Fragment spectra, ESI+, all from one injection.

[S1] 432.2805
87.0442 (6, C4H7O2+), 89.0599 (100, C4H9O2+ (piece *CCOCCO)), 107.0704 (2), 131.0704 (3), 133.0861 (75, C6H13O3+ (piece *CCOCCOCCO)), 177.1124 (22, C8H17O4+ (piece *CCOCCOCCOCCO)), 221.1387 (4), 283.1751 (2), 327.2014 (3), 371.2282 (3), 415.2544 (20, C18H39O10+ (loss of NH3))
-> [M+NH4]+ of C18H38O10, probably Nonaethylene glycol, OCCOCCOCCOCCOCCOCCOCCOCCOCCO. Likely class: Organooxygen compounds. Retention time: 3.8 min.
Chance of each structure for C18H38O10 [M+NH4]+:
- Nonaethylene glycol, OCCOCCOCCOCCOCCOCCOCCOCCOCCO, p=0.88
- not listed, p=0.12

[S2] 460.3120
87.0443 (5, C4H7O2+), 89.0599 (100, C4H9O2+), 122.0715 (11), 131.0707 (3), 133.0861 (92, C6H13O3+), 177.1125 (33, C8H17O4+), 221.1382 (6, C10H21O5+), 283.1751 (6, C12H27O7+), 327.2030 (3), 415.2543 (41, C18H39O10+ (loss of C2H7N)), 425.1443 (3), 447.3485 (4), 460.3125 (14, precursor)
-> [M+NH4]+ of C20H42O10; best candidate, uncertain: PEG-10EO, CCOCCOCCOCCOCCOCCOCCOCCOCCOCCO. Retention time: 3.8 min.
Chance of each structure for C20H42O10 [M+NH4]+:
- PEG-10EO, CCOCCOCCOCCOCCOCCOCCOCCOCCOCCO, p=0.54
- not listed, p=0.46

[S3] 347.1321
270.0762 (1), 287.1079 (1), 289.1257 (25, C11H22NaO7+ (loss of C2H2O2)), 311.1022 (1), 329.1106 (1), 347.1317 (100, precursor)
-> Tentative composition C13H24NaO9+. Retention time: 3.9 min.
Chance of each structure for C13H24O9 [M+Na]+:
- COC(=O)COCCOCCOCCOCCOCC(=O)O, p=0.46
- not listed, p=0.54

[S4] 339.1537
109.0649 (2), 253.1525 (100, C11H22N2NaO3+ (loss of C3H2O3)), 275.1291 (2), 295.1626 (33, C13H24N2NaO4+ (loss of CO2)), 307.1300 (3), 321.0999 (3), 321.1431 (4)
-> Likely formula C14H24N2O6 ([M+Na]+, ion C14H24N2NaO6+). Another ion of the same compound would help confirm this. Retention time: 3.9 min.

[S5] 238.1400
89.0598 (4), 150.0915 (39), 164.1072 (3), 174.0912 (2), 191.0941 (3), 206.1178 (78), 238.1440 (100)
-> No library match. No confident formula. Fragments with one fitting formula: 89.0598 C4H9O2+. Retention time: 3.9 min.

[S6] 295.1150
87.0441 (1, C4H7O2+), 93.0699 (1, C7H9+), 105.0699 (1, C8H9+), 107.0855 (1, C8H11+), 109.0649 (1, C7H9O+), 111.0053 (2, C3H4NaO3+), 119.0858 (1, C9H11+), 124.0761 (4), 131.0859 (1, C10H11+), 133.1013 (1, C10H13+), 147.0811 (1, C10H11O+), 157.1018 (1, C12H13+), 159.0810 (1, C11H11O+), 161.0957 (2, C11H13O+), 163.1117 (2, C11H15O+), 173.0957 (1, C12H13O+), 175.0753 (1, C11H11O2+), 175.1117 (1, C12H15O+), 179.0704 (1, C10H11O3+), 180.1018 (1), 189.0907 (3, C12H13O2+), 203.0701 (1, C12H11O3+ (loss of CH9NaO3)), 203.1074 (2, C13H15O2+ (loss of H5NaO4)), 207.0996 (12, C10H16NaO3+ (loss of C3H4O3)), 217.0857 (2, C13H13O3+ (loss of H7NaO3)), 231.1012 (2), 231.1382 (2), 235.0952 (1, C11H16NaO4+ (loss of C2H4O2)), 237.1100 (4, C11H18NaO4+ (loss of C2H2O2)), 249.1080 (4), 250.1068 (1), 263.1387 (2), 277.1038 (6), 277.1517 (2), 278.1388 (1), 295.1152 (100, precursor)
-> Likely formula C13H20O6 ([M+Na]+, ion C13H20NaO6+). Retention time: 3.9 min.

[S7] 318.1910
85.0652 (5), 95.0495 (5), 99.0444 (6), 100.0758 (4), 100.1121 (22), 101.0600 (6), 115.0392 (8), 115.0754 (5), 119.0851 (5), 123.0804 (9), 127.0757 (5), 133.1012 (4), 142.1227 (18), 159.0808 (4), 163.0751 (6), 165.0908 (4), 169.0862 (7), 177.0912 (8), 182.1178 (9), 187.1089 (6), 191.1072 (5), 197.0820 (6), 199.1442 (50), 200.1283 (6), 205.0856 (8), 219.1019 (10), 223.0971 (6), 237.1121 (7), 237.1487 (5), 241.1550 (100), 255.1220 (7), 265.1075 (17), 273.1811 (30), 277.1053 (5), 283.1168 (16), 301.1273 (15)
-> Ion formula C15H28NO6+; adduct and structure open. This scan alone may not settle the call. Retention time: 3.9 min.

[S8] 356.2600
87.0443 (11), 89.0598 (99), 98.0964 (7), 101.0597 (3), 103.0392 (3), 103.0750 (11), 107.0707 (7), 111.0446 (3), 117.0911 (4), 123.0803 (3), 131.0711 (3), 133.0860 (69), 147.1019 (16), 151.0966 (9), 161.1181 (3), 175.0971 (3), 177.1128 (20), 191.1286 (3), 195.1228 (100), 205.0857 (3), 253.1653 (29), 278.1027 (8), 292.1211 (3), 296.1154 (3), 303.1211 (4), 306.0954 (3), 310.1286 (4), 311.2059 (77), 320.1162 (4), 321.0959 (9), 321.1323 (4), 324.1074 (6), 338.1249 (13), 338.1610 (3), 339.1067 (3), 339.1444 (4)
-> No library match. No confident formula. Fragments with one fitting formula: 151.0966 C6H15O4+, 147.1019 C7H15O3+, 133.0860 C6H13O3+, 107.0707 C4H11O3+, 98.0964 C6H12N+, 89.0598 C4H9O2+, 87.0443 C4H7O2+. Commonly read as 133.0860 (polyethylene glycol unit), 89.0598 (polyethylene glycol unit), though other structures fit. Retention time: 4.0 min.

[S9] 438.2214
239.1370 (1), 267.1686 (1, C12H24N2NaO3+), 290.1839 (1, C14H25N3NaO2+), 302.1838 (2, C15H25N3NaO2+), 320.1934 (1), 336.1890 (1, C15H27N3NaO4+), 338.2050 (23, C15H29N3NaO4+), 348.1905 (1, C16H27N3NaO4+ (loss of C3H6O3)), 349.1753 (2, C18H25N2O5+ (loss of CH8NNaO2)), 352.2570 (4), 366.2006 (3, C16H29N3NaO5+ (loss of C3H4O2)), 367.1851 (5, C16H28N2NaO6+ (loss of C3H5NO)), 394.2693 (3), 406.1955 (18, C18H29N3NaO6+ (loss of CH4O)), 438.2216 (100, precursor)
-> Likely formula C19H33N3O7 ([M+Na]+, ion C19H33N3NaO7+). Retention time: 4.0 min.

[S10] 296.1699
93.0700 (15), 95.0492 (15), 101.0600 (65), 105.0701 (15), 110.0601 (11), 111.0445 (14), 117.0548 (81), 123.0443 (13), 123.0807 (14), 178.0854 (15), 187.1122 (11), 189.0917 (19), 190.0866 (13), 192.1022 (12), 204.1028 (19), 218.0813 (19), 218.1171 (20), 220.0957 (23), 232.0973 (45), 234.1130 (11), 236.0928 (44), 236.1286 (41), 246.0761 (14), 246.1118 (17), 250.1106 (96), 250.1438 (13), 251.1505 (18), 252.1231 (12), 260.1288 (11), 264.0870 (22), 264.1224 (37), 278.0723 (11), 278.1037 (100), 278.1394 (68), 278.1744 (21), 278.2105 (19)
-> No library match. No confident formula. Fragments with one fitting formula: 123.0807 C8H11O+, 123.0443 C7H7O2+, 117.0548 C5H9O3+, 111.0445 C6H7O2+, 105.0701 C8H9+, 101.0600 C5H9O2+, 95.0492 C6H7O+, 93.0700 C7H9+. Retention time: 4.0 min.

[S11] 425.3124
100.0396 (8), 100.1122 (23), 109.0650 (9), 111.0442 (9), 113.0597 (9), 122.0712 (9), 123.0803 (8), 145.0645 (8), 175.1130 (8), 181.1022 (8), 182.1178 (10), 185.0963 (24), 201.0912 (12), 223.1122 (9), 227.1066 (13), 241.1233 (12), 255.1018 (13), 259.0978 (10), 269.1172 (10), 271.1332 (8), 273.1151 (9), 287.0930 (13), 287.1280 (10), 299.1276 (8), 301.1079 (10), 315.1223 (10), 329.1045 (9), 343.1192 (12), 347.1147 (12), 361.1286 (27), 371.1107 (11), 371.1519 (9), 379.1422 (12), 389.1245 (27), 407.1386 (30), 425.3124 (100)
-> Ion formula C22H41N4O4+; adduct and structure open. This scan alone may not settle the call. Retention time: 4.0 min.

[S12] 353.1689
114.0914 (5, C6H12NO+), 145.1011 (3), 157.1014 (4, C12H13+), 159.0810 (4), 159.1173 (3), 173.0963 (5, C12H13O+), 175.0756 (3), 185.0963 (4, C13H13O+), 187.0759 (3), 189.0916 (4, C12H13O2+), 201.0916 (7, C13H13O2+), 203.1068 (4), 215.1072 (4), 217.1228 (4), 219.1020 (4), 223.1445 (3), 229.0861 (8, C14H13O3+), 243.1027 (5), 243.1380 (3), 245.1172 (2), 247.0969 (6, C14H15O4+), 253.1524 (100, C11H22N2NaO3+), 261.1136 (4), 265.1412 (4), 271.0979 (5), 271.1317 (3), 275.0900 (2), 289.1076 (7), 289.1432 (5), 307.1185 (6), 317.1042 (6), 317.1409 (4), 321.1439 (5), 335.1120 (9), 335.1565 (7), 353.1669 (79, precursor)
-> Tentative composition C15H26N2NaO6+. Retention time: 4.1 min.

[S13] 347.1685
102.0548 (1), 138.0553 (1), 166.0497 (1), 173.0961 (1), 182.0813 (1), 226.0867 (1), 231.1200 (1, C9H20NaO5+), 241.0971 (1), 268.0961 (1), 269.0914 (1), 273.1194 (1), 283.1034 (1), 287.1025 (2), 289.1619 (14, C12H26NaO6+ (loss of C2H2O2)), 301.1172 (2), 319.1280 (1), 329.1440 (1), 347.1676 (100, precursor)
-> Likely formula C14H28O8 ([M+Na]+, ion C14H28NaO8+). Another ion of the same compound would help confirm this. Retention time: 4.1 min.

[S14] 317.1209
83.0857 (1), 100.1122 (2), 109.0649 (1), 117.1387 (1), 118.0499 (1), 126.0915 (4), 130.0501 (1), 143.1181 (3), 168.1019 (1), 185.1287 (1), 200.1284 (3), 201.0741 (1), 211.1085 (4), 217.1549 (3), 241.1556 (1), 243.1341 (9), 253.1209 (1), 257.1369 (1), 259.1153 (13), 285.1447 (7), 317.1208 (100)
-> Tentative composition C12H22NaO8+. This scan alone may not settle the call. Retention time: 4.1 min.

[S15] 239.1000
105.0700 (2), 119.0855 (2), 123.0807 (4), 133.0652 (3), 133.0759 (13, C8H9N2+), 137.0712 (4, C7H9N2O+), 147.0554 (6, C8H7N2O+ (loss of C3H8O3)), 147.0805 (3), 151.0868 (2), 161.0713 (4, C9H9N2O+ (loss of C2H6O3)), 161.0958 (3), 165.0664 (3), 175.0757 (3), 179.0713 (2), 179.0826 (16, C9H11N2O2+ (loss of C2H4O2)), 179.1050 (3), 193.0999 (5), 207.0770 (100, C10H11N2O3+ (loss of CH4O)), 207.0987 (8), 207.1198 (3), 221.0930 (72, C11H13N2O3+ (loss of H2O)), 221.1156 (5), 239.1028 (23, precursor)
-> Likely formula C11H14N2O4 ([M+H]+, ion C11H15N2O4+). Retention time: 4.1 min.

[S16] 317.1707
81.0694 (2), 83.0858 (8, C6H11+), 84.0803 (3), 95.0850 (2), 98.0965 (5, C6H12N+), 100.1122 (24, C6H14N+), 117.1387 (6, C6H17N2+), 118.0500 (13, C4H8NO3+), 126.0915 (48, C7H12NO+), 130.0500 (14, C5H8NO3+), 142.1218 (2), 143.1181 (36, C7H15N2O+), 162.0757 (2), 168.1022 (18, C9H14NO2+), 169.0980 (5, C8H13N2O2+), 185.1288 (12, C9H17N2O2+), 186.1116 (2), 187.1077 (3), 199.1449 (2), 200.1284 (44, C10H18NO3+), 209.1300 (3), 211.1081 (38, C10H15N2O3+), 217.1551 (42, C10H21N2O3+), 227.1394 (2), 235.1095 (6), 241.1547 (3), 243.1342 (100, C11H19N2O4+ (loss of C3H6O2)), 253.1190 (14, C12H17N2O4+ (loss of C2H8O2)), 259.1153 (29), 267.1330 (5), 285.1446 (77, C13H21N2O5+ (loss of CH4O))
-> [M+H]+ of C14H24N2O6; best candidate, uncertain: COC(=O)CC(=O)NCCCCCCNC(=O)CC(=O)OC. Retention time: 4.2 min.
Chance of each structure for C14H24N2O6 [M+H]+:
- COC(=O)CC(=O)NCCCCCCNC(=O)CC(=O)OC, p=0.54
- not listed, p=0.46

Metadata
Species: Pseudo-nitzschia multiseries
Mass spectrometer: Q-Exactive
Preparation in this study: Solid phase extraction (PPL) of water, eluted with methanol; reverse phase C18 LC-MS, Q Exactive, positive electrospray.
Extract: filtered (DOM)
Material: culture dissolved organic matter
Study: Pseudonitzschia Metabolomes
Keywords: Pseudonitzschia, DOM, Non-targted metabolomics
